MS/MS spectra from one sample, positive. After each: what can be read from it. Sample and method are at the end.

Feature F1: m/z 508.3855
83.0863 17 C6H11+
89.0604 54 C4H9O2+
95.0861 18 C7H11+
96.9643 12
107.0860 19 C8H11+
109.1017 13 C8H13+
121.1015 21
133.0862 53 C6H13O3+
135.1171 100
149.1328 11
151.0967 9 C6H15O4+
153.1277 8 C10H17O+
177.1125 13 C8H17O4+
191.1796 24 C14H23+
195.1230 17 C8H19O5+
239.1492 13 C10H23O6+
283.1753 12
372.1665 8
Interpretation: Ion C26H54NO8+, likely [M+NH4]+ of C26H50O8; structure open. It comes off at 732 s. Energy setting: 27.5.

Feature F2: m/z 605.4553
57.0707 100 C4H9+
69.0706 42 C5H9+
71.0863 62 C5H11+
81.0706 68 C6H9+
83.0862 39 C6H11+
95.0862 92 C7H11+
96.9623 36
96.9658 50
97.1018 38 C7H13+
109.1017 45 C8H13+
343.1321 42
355.2847 78
377.2673 48
383.3156 39
411.3458 68
433.3300 51
439.3789 77 C27H51O4+ (loss of C8H15KO)
461.3611 41
Interpretation: Tentative composition C35H66KO5+. It comes off at 729 s. Energy setting: 27.5.

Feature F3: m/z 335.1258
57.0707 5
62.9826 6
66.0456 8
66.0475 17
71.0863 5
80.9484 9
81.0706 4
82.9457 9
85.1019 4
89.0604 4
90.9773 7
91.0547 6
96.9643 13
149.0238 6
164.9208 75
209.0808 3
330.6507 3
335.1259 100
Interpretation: Ion formula C19H20NaO4+; adduct and structure open. This ion alone may not settle the call. It comes off at 731 s. Energy setting: 27.5.

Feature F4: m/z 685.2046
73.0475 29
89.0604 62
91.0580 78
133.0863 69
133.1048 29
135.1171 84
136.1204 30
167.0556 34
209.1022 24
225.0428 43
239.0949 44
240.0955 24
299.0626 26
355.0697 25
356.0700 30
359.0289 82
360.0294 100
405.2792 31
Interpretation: By mass alone: 133.0863 C6H13O3+, 89.0604 C4H9O2+. The spectrum may be mixed. It comes off at 734 s. Energy setting: 27.5.

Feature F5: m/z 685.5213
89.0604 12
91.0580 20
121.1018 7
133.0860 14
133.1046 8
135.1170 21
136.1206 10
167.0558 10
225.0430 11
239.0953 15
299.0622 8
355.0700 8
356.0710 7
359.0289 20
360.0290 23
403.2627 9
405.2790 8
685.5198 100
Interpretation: By mass alone: 89.0604 C4H9O2+. The spectrum may be mixed. It comes off at 733 s. Energy setting: 27.5.

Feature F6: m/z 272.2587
57.0708 4 C4H9+
58.0660 6 C3H8N+
71.0863 2 C5H11+
81.0706 1
85.1018 1 C6H13+ (loss of C10H21NO2)
90.0555 1 C3H8NO2+ (loss of C13H26)
90.9773 2
95.0861 1 C7H11+ (loss of C9H23NO2)
96.9642 1
97.1018 1
104.0711 18 C4H10NO2+ (loss of C12H24)
109.1016 1
121.1015 1
136.0065 1
195.1380 1
212.1645 1
237.1847 1
272.2588 100 C16H34NO2+ (precursor)
Interpretation: Tentatively 2-(Dodecyldimethylammonio)acetate, CCCCCCCCCCCC[N+](C)(C)CC(=O)[O-] or a related isomer (C16H33NO2, [M+H]+). Class: Carboxylic acids and derivatives. It comes off at 736 s. Energy setting: 27.5.
Possible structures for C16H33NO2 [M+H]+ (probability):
- 2-(Dodecyldimethylammonio)acetate, CCCCCCCCCCCC[N+](C)(C)CC(=O)[O-] (0.70)
- not listed (0.30)

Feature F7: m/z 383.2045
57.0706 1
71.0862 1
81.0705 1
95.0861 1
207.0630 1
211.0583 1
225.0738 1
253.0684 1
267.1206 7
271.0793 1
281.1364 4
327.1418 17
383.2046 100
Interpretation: Ion formula C18H32NaO7+; adduct and structure open. It comes off at 734 s. Energy setting: 27.5.

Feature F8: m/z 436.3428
57.0708 19 C4H9+
71.0863 36 C5H11+
74.0972 3
80.9485 5
89.0603 8
96.9224 14
96.9642 18
106.9513 4
107.9675 3
113.1331 3
133.0862 4
149.0237 100 C8H5O3+
164.9209 24
167.0342 27 C8H7O4+
191.0704 18 C11H11O3+
209.0812 28 C11H13O4+
232.9082 38
300.8959 4
Interpretation: Tentatively Diisononyl phthalate, CC(C)CCCCCCOC(=O)c1ccccc1C(=O)OCCCCCCC(C)C or a related isomer (C26H42O4, [M+NH4]+). Class: Benzene and substituted derivatives. It comes off at 735 s. Energy setting: 27.5.
Possible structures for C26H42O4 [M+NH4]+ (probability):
- Diisononyl phthalate, CC(C)CCCCCCOC(=O)c1ccccc1C(=O)OCCCCCCC(C)C (0.27)
- 3-O-pentadecyl 1-O-propyl benzene-1,3-dicarboxylate, CCCCCCCCCCCCCCCOC(=O)c1cccc(C(=O)OCCC)c1 (0.03)
- Dinonyl phthalate, CCCCCCCCCOC(=O)c1ccccc1C(=O)OCCCCCCCCC (0.03)
- Octyl decyl phthalate, CCCCCCCCCCOC(=O)c1ccccc1C(=O)OCCCCCCCC (0.03)
- not listed (0.64)

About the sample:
Organism: Homo sapiens
Instrument: Thermo Q Exactive Orbitrap
Run details: extract: hexane phase (neutral lipids); material: adipose tissue; clinical group: healthy; extraction phase: HEX; chromatography: Reversed phase; Thermo Accucore C18 (150 x 2.1mm,2.6um); sample source: Gluteal WAT
Title: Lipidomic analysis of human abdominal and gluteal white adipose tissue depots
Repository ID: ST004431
